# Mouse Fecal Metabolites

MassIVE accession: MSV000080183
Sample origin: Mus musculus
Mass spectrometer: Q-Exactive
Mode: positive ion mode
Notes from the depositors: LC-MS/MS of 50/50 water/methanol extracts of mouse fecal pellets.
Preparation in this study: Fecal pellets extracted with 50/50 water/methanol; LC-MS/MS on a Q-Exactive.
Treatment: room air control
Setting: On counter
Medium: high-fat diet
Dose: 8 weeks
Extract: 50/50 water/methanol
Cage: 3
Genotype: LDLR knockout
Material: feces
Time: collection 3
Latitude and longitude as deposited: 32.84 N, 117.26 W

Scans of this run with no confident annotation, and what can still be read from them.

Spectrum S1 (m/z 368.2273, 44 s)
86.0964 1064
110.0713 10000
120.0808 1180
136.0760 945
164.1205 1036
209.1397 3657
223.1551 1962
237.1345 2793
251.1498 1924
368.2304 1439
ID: Ion C17H30N5O4+, likely [M+H]+ of C17H29N5O4; structure open. Estimated probability 0.98.
Chance of each structure for C17H29N5O4 [M+H]+: 0.17 CCC(C)C(NC(=O)C(NC(=O)C(N)Cc1cnc[nH]1)C(C)C)C(=O)O | 0.06 CC(C)CC(NC(=O)C(NC(=O)C(N)Cc1cnc[nH]1)C(C)C)C(=O)O | 0.77 something else
Peak assignments: 368.2304 C17H30N5O4+ precursor | 251.1498 C12H19N4O2+ | 237.1345 C11H17N4O2+ | 223.1551 C11H19N4O+ | 209.1397 C10H17N4O+ | 164.1205 C11H16O+• | 136.0760 C8H10NO+ | 120.0808 C8H10N+ | 110.0713 C5H8N3+ | 86.0964 C5H12N+

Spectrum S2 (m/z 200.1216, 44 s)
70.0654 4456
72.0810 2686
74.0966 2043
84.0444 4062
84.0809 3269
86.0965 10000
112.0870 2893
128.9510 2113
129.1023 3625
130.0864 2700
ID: Small ions: 86.0965 C5H12N+, 84.0809 C5H10N+, 74.0966 C4H12N+, 72.0810 C4H10N+, 70.0654 C4H8N+.

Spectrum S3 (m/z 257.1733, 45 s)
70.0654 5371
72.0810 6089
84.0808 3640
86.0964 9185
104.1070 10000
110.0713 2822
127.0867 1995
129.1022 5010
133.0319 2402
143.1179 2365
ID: Small ions: 104.1070 C5H14NO+, 86.0964 C5H12N+, 84.0808 C5H10N+, 72.0810 C4H10N+, 70.0654 C4H8N+.

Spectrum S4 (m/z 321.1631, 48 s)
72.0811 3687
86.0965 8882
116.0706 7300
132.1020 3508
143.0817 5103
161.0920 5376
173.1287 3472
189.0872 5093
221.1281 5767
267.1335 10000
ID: Ion C13H25N2O7+, likely [M+H]+ of C13H24N2O7; structure open. Estimated probability 0.88.
Peak assignments: 267.1335 C13H19N2O4+ | 221.1281 C12H17N2O2+ | 189.0872 C7H13N2O4+ | 173.1287 C8H17N2O2+ | 161.0920 C6H13N2O3+ | 143.0817 C6H11N2O2+ | 132.1020 C6H14NO2+ | 116.0706 C5H10NO2+ | 86.0965 C5H12N+ | 72.0811 C4H10N+

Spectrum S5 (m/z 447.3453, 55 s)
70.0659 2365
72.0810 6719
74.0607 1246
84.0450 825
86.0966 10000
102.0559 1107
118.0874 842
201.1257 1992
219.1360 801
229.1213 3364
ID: Small ions: 102.0559 C4H8NO2+, 86.0966 C5H12N+, 84.0450 C4H6NO+, 74.0607 C3H8NO+, 72.0810 C4H10N+, 70.0659 C4H8N+.

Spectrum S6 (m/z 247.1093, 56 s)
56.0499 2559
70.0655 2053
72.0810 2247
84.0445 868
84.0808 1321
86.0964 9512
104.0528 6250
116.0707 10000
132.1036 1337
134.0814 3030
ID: Tentatively Methionylproline, CSCCC(N)C(=O)N1CCCC1C(=O)O or a related isomer (C10H18N2O3S, [M+H]+). Class: Carboxylic acids and derivatives. Estimated probability 0.70.
Chance of each structure for C10H18N2O3S [M+H]+: 0.70 Methionylproline, CSCCC(N)C(=O)N1CCCC1C(=O)O | 0.30 something else
Peak assignments: 134.0814 C5H12NO3+ | 116.0707 C5H10NO2+ | 104.0528 C4H10NS+ | 86.0964 C5H12N+ | 84.0808 C5H10N+ | 84.0445 C4H6NO+ | 72.0810 C4H10N+ | 70.0655 C4H8N+ | 56.0499 C3H6N+

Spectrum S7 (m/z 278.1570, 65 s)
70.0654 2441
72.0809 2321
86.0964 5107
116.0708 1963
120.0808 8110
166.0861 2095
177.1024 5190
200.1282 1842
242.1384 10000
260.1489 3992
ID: Small ions: 120.0808 C8H10N+, 86.0964 C5H12N+, 72.0809 C4H10N+, 70.0654 C4H8N+.

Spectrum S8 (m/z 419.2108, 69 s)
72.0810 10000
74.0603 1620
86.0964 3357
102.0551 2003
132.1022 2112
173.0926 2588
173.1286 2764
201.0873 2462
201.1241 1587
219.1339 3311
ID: Small ions: 132.1022 C6H14NO2+, 102.0551 C4H8NO2+, 86.0964 C5H12N+, 74.0603 C3H8NO+, 72.0810 C4H10N+.

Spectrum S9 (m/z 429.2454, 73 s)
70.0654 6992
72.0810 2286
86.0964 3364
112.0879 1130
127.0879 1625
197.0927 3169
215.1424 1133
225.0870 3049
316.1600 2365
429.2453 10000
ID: Ion formula probably C18H33N6O6+. A better scan would help confirm this. Estimated probability 0.71.
Peak assignments: 429.2453 C18H33N6O6+ precursor | 316.1600 C12H22N5O5+ | 197.0927 C9H13N2O3+ | 86.0964 C5H12N+ | 72.0810 C4H10N+ | 70.0654 C4H8N+

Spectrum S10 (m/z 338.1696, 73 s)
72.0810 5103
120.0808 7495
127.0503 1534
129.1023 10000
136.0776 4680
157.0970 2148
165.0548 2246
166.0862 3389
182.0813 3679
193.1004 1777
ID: Tentatively Val-Gly-Tyr, CC(C)C(N)C(=O)NCC(=O)NC(Cc1ccc(O)cc1)C(=O)O or a related isomer (C16H23N3O5, [M+H]+). Estimated probability 0.52.
Chance of each structure for C16H23N3O5 [M+H]+: 0.34 Val-Gly-Tyr, CC(C)C(N)C(=O)NCC(=O)NC(Cc1ccc(O)cc1)C(=O)O | 0.08 Gly-Val-Tyr, CC(C)C(NC(=O)CN)C(=O)NC(Cc1ccc(O)cc1)C(=O)O | 0.58 something else
Peak assignments: 193.1004 C15H13+ | 182.0813 C9H12NO3+ | 166.0862 C9H12NO2+ | 165.0548 C9H9O3+ | 157.0970 C7H13N2O2+ | 129.1023 C6H13N2O+ | 127.0503 C5H7N2O2+ | 120.0808 C8H10N+ | 72.0810 C4H10N+

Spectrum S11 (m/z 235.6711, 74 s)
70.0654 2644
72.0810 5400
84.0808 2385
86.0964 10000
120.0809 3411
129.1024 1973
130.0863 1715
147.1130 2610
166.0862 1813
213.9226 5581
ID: No annotation.

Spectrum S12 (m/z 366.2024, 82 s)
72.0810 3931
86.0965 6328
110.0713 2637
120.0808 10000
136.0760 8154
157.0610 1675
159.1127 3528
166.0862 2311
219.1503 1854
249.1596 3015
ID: Tentatively Leu-Tyr-Ala, CC(C)CC(N)C(=O)NC(Cc1ccc(O)cc1)C(=O)NC(C)C(=O)O or a related isomer (C18H27N3O5, [M+H]+). Estimated probability 0.51.
Chance of each structure for C18H27N3O5 [M+H]+: 0.10 Leu-Tyr-Ala, CC(C)CC(N)C(=O)NC(Cc1ccc(O)cc1)C(=O)NC(C)C(=O)O | 0.06 Ile-Tyr-Ala, CCC(C)C(N)C(=O)NC(Cc1ccc(O)cc1)C(=O)NC(C)C(=O)O | 0.84 something else
Peak assignments: 249.1596 C14H21N2O2+ | 219.1503 C13H19N2O+ | 166.0862 C9H12NO2+ | 159.1127 C7H15N2O2+ | 157.0610 C6H9N2O3+ | 136.0760 C8H10NO+ | 120.0808 C8H10N+ | 110.0713 C5H8N3+ | 86.0965 C5H12N+ | 72.0810 C4H10N+

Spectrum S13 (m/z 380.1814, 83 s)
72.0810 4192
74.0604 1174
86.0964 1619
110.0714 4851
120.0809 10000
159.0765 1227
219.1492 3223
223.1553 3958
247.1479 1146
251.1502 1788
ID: Tentatively Val-Phe-Asp, CC(C)C(N)C(=O)NC(Cc1ccccc1)C(=O)NC(CC(=O)O)C(=O)O or a related isomer (C18H25N3O6, [M+H]+). Class: Polypeptides. Estimated probability 0.69.
Chance of each structure for C18H25N3O6 [M+H]+: 0.69 Val-Phe-Asp, CC(C)C(N)C(=O)NC(Cc1ccccc1)C(=O)NC(CC(=O)O)C(=O)O | 0.31 something else
Peak assignments: 219.1492 C13H19N2O+ | 159.0765 C6H11N2O3+ | 120.0809 C8H10N+ | 110.0714 C5H8N3+ | 86.0964 C5H12N+ | 74.0604 C3H8NO+ | 72.0810 C4H10N+

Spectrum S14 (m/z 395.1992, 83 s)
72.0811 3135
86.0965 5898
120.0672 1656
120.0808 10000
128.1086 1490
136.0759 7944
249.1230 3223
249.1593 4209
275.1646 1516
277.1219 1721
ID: Formula candidates: C20H31N2O4S+ 0.23. Small ions: 120.0808 C8H10N+, 86.0965 C5H12N+, 72.0811 C4H10N+.

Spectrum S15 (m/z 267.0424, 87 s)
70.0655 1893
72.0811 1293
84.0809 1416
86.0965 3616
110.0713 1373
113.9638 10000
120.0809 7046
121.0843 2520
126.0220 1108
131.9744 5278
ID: Likely iron adduct ion: FeC10H15N2O3+. Estimated probability 0.51.

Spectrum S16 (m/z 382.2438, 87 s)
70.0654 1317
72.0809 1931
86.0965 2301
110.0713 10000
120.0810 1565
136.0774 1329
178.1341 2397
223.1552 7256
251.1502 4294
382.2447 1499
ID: Tentatively CCC(C)C(NC(=O)C(Cc1cnc[nH]1)NC(=O)C(N)CC(C)C)C(=O)O or a related isomer (C18H31N5O4, [M+H]+). Class: Polypeptides. Estimated probability 0.52.
Peak assignments: 382.2447 C18H32N5O4+ precursor | 251.1502 C12H19N4O2+ | 223.1552 C11H19N4O+ | 178.1341 C10H16N3+ | 120.0810 C8H10N+ | 110.0713 C5H8N3+ | 86.0965 C5H12N+ | 72.0809 C4H10N+ | 70.0654 C4H8N+

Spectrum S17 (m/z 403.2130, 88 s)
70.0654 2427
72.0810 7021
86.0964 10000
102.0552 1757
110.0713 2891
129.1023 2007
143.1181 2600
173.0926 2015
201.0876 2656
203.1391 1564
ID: Small ions: 102.0552 C4H8NO2+, 86.0964 C5H12N+, 72.0810 C4H10N+, 70.0654 C4H8N+.

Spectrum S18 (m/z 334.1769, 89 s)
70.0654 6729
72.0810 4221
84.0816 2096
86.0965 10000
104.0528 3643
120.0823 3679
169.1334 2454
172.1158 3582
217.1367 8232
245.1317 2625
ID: Ion C14H28N3O4S+, likely [M+H]+ of C14H27N3O4S; structure open. Estimated probability 0.74.
Peak assignments: 245.1317 C11H21N2O2S+ | 217.1367 C10H21N2OS+ | 172.1158 C9H18NS+ | 169.1334 C9H17N2O+ | 104.0528 C4H10NS+ | 86.0965 C5H12N+ | 84.0816 C5H10N+ | 72.0810 C4H10N+ | 70.0654 C4H8N+

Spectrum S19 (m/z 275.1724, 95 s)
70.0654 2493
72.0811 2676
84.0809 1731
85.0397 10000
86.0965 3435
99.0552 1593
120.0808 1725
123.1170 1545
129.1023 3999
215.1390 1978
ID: Small ions: 123.1170 C9H15+, 120.0808 C8H10N+, 99.0552 C4H7N2O+, 86.0965 C5H12N+, 85.0397 C3H5N2O+, 84.0809 C5H10N+, 72.0811 C4H10N+, 70.0654 C4H8N+.

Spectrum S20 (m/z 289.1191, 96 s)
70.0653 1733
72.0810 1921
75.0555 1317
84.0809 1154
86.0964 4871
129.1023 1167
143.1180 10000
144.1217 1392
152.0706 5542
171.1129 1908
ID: Formula candidates: C15H17N2O4+ 0.31. Small ions: 86.0964 C5H12N+, 84.0809 C5H10N+, 75.0555 C2H7N2O+, 72.0810 C4H10N+, 70.0653 C4H8N+.

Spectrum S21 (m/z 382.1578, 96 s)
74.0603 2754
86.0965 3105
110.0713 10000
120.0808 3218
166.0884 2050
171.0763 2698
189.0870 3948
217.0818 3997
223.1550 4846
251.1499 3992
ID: Tentatively Asp-Thr-Phe, CC(O)C(NC(=O)C(N)CC(=O)O)C(=O)NC(Cc1ccccc1)C(=O)O or a related isomer (C17H23N3O7, [M+H]+). Class: Polypeptides. Estimated probability 0.53.
Chance of each structure for C17H23N3O7 [M+H]+: 0.53 Asp-Thr-Phe, CC(O)C(NC(=O)C(N)CC(=O)O)C(=O)NC(Cc1ccccc1)C(=O)O | 0.04 Thr-Asp-Phe, CC(O)C(N)C(=O)NC(CC(=O)O)C(=O)NC(Cc1ccccc1)C(=O)O | 0.43 something else
Peak assignments: 217.0818 C8H13N2O5+ | 189.0870 C7H13N2O4+ | 171.0763 C7H11N2O3+ | 120.0808 C8H10N+ | 110.0713 C5H8N3+ | 86.0965 C5H12N+ | 74.0603 C3H8NO+

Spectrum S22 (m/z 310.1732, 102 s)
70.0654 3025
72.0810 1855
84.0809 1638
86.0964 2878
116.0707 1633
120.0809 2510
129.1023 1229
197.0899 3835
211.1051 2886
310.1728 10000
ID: Ion C13H25N3NaO4+, likely [M+Na]+ of C13H25N3O4; structure open. Estimated probability 0.89.
Chance of each structure for C13H25N3O4 [M+Na]+: 0.13 Ile-Gly-Val, CCC(C)C(N)C(=O)NCC(=O)NC(C(=O)O)C(C)C | 0.87 something else
Peak assignments: 310.1728 C13H25N3NaO4+ precursor | 211.1051 C8H16N2NaO3+ | 197.0899 C7H14N2NaO3+ | 129.1023 C6H13N2O+ | 120.0809 C8H10N+ | 116.0707 C5H10NO2+ | 86.0964 C5H12N+ | 84.0809 C5H10N+ | 72.0810 C4H10N+ | 70.0654 C4H8N+

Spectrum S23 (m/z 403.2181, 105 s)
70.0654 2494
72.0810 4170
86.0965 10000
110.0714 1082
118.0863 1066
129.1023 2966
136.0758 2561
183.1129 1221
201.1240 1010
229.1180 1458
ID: Ion formula probably C17H31N4O7+. A better scan would help confirm this. Estimated probability 0.73.
Peak assignments: 229.1180 C10H17N2O4+ | 201.1240 C9H17N2O3+ | 183.1129 C9H15N2O2+ | 136.0758 C8H10NO+ | 129.1023 C6H13N2O+ | 118.0863 C5H12NO2+ | 110.0714 C5H8N3+ | 86.0965 C5H12N+ | 72.0810 C4H10N+ | 70.0654 C4H8N+

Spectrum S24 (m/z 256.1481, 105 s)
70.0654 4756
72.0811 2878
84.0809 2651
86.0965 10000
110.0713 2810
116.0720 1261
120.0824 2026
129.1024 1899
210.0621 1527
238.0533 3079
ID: Small ions: 86.0965 C5H12N+, 84.0809 C5H10N+, 72.0811 C4H10N+, 70.0654 C4H8N+.

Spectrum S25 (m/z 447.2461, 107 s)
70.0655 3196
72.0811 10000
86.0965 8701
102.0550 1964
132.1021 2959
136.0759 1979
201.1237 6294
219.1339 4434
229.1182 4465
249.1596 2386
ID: Ion C19H35N4O8+, likely [M+H]+ of C19H34N4O8; structure open. Estimated probability 0.80.
Peak assignments: 249.1596 C14H21N2O2+ | 229.1182 C10H17N2O4+ | 219.1339 C9H19N2O4+ | 201.1237 C9H17N2O3+ | 136.0759 C8H10NO+ | 132.1021 C6H14NO2+ | 102.0550 C4H8NO2+ | 86.0965 C5H12N+ | 72.0811 C4H10N+ | 70.0655 C4H8N+

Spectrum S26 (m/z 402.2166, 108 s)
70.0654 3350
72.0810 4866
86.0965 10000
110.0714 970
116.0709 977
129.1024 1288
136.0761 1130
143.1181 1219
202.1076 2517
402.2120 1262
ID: Small ions: 136.0761 C8H10NO+, 116.0709 C5H10NO2+, 86.0965 C5H12N+, 72.0810 C4H10N+, 70.0654 C4H8N+.

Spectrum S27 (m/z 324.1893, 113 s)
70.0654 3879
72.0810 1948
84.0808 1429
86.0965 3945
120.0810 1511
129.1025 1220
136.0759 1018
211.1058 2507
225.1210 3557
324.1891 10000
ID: Ion C14H27N3NaO4+, likely [M+Na]+ of C14H27N3O4; structure open. Estimated probability 0.79.
Peak assignments: 324.1891 C14H27N3NaO4+ precursor | 225.1210 C9H18N2NaO3+ | 211.1058 C8H16N2NaO3+ | 136.0759 C8H10NO+ | 129.1025 C6H13N2O+ | 120.0810 C8H10N+ | 86.0965 C5H12N+ | 84.0808 C5H10N+ | 72.0810 C4H10N+ | 70.0654 C4H8N+

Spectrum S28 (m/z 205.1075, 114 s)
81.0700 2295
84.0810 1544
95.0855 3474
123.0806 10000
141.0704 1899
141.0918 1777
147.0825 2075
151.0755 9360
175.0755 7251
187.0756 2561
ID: Losses from the precursor: 3 H2O to 151.0755, CH2O2 + H2O to 141.0918. Small ions: 141.0918 C8H13O2+, 95.0855 C7H11+, 84.0810 C5H10N+, 81.0700 C6H9+.

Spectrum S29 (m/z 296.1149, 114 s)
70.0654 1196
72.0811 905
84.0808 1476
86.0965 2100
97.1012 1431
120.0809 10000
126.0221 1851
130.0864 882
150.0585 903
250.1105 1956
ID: Ion C11H22NO6S+, likely [M+H]+ of C11H21NO6S; structure open. Estimated probability 0.76.
Chance of each structure for C11H21NO6S [M+H]+: 0.12 CC(CCCC(C)C(=O)NCCS(=O)(=O)O)C(=O)O (in silico) | 0.88 something else
Peak assignments: 250.1105 C10H20NO4S+ | 150.0585 C5H12NO2S+ | 130.0864 C6H12NO2+ | 126.0221 C2H8NO3S+ | 120.0809 C8H10N+ | 97.1012 C7H13+ | 86.0965 C5H12N+ | 84.0808 C5H10N+ | 72.0811 C4H10N+ | 70.0654 C4H8N+

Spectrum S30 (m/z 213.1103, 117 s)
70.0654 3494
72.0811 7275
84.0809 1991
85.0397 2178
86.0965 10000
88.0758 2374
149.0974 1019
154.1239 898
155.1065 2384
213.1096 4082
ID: Small ions: 88.0758 C4H10NO+, 84.0809 C5H10N+, 72.0811 C4H10N+, 70.0654 C4H8N+.

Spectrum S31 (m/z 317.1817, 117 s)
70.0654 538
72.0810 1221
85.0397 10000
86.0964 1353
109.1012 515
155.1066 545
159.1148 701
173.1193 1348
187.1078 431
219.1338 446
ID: Formula candidates: C13H25N4O5+ 0.15. Small ions: 109.1012 C8H13+, 86.0964 C5H12N+, 85.0397 C3H5N2O+, 72.0810 C4H10N+, 70.0654 C4H8N+.

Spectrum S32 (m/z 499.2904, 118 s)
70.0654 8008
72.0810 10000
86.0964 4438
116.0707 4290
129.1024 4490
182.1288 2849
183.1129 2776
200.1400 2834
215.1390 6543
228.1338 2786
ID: Ion C22H39N6O7+, likely [M+H]+ of C22H38N6O7; structure open. Class: Polypeptides. Estimated probability 0.83.
Chance of each structure for C22H38N6O7 [M+H]+: 0.12 CC(C)C(NC(=O)C(N)CCC(N)=O)C(=O)NCC(=O)NC(C(=O)N1CCCC1C(=O)O)C(C)C (in silico) | 0.88 something else
Peak assignments: 228.1338 C10H18N3O3+ | 215.1390 C10H19N2O3+ | 200.1400 C9H18N3O2+ | 183.1129 C9H15N2O2+ | 182.1288 C9H16N3O+ | 129.1024 C6H13N2O+ | 116.0707 C5H10NO2+ | 86.0964 C5H12N+ | 72.0810 C4H10N+ | 70.0654 C4H8N+

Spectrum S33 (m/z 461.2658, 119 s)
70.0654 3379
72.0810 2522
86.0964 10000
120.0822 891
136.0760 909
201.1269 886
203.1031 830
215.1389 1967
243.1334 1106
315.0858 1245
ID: Formula candidates: C25H37N2O6+ 0.08. Small ions: 136.0760 C8H10NO+, 86.0964 C5H12N+, 72.0810 C4H10N+, 70.0654 C4H8N+.

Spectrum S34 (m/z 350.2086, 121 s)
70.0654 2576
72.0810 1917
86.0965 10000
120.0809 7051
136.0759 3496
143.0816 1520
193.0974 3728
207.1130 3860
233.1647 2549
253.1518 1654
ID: Ion C18H28N3O4+, likely [M+H]+ of C18H27N3O4; structure open. Class: Polypeptides. Estimated probability 0.98.
Chance of each structure for C18H27N3O4 [M+H]+: 0.10 Leu-Ala-Phe, CC(C)CC(N)C(=O)NC(C)C(=O)NC(Cc1ccccc1)C(=O)O | 0.03 Ile-Ala-Phe, CCC(C)C(N)C(=O)NC(C)C(=O)NC(Cc1ccccc1)C(=O)O | 0.87 something else
Peak assignments: 233.1647 C14H21N2O+ | 207.1130 C11H15N2O2+ | 193.0974 C10H13N2O2+ | 143.0816 C6H11N2O2+ | 136.0759 C8H10NO+ | 120.0809 C8H10N+ | 86.0965 C5H12N+ | 72.0810 C4H10N+ | 70.0654 C4H8N+
